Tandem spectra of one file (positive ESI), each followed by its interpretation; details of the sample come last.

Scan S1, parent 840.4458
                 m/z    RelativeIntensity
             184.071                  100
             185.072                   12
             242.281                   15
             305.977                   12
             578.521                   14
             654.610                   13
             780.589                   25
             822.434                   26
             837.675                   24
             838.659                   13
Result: Losses from the precursor: H2O to 822.434. Formula: undetermined. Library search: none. Eluted at 9.4 min.

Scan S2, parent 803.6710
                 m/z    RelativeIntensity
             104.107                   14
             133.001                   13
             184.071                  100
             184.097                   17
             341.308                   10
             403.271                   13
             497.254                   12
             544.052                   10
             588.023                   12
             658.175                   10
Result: Tentatively the lipid SM 40:1;O3 (C45H91N2O7P, [M+H]+). A better scan would help confirm this. Estimated probability 0.68. Eluted at 6.8 min.
Peak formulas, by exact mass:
- 184.097 C9H14NO3+
- 104.107 C5H14NO+

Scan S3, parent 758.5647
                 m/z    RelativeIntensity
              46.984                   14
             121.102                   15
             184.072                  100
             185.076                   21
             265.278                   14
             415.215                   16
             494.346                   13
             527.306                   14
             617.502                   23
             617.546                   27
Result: Best ion formula, uncertain: C42H81NO8P+. Estimated probability 0.57. Eluted at 8.5 min.
Peak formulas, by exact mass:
- 617.546 C40H73O4+ loss of C2H8NO4P
- 121.102 C9H13+

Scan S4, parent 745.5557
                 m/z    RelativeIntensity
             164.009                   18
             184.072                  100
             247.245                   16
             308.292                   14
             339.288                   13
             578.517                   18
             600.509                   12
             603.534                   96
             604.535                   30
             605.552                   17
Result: Formula: undetermined. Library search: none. Eluted at 10.0 min.

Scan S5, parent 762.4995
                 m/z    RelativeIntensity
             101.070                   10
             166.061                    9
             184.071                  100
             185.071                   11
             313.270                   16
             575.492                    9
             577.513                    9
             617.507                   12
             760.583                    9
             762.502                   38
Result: Best ion formula, uncertain: C41H74NNaO8P+. Another ion of the same compound would help confirm this. Estimated probability 0.67. Eluted at 9.1 min.
Peak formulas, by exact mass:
- 762.502 C41H74NNaO8P+ precursor
- 313.270 C19H37O3+

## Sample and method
Organism listed for the study: Homo sapiens
MS platform: maXis
Preparation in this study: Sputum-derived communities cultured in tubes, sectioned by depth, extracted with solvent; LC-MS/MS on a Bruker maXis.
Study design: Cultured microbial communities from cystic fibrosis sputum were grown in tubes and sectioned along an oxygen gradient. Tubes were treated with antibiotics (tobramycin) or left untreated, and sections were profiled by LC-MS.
Sample: material: sputum culture section; treatment: untreated
Project: 3D WinCF Tubes
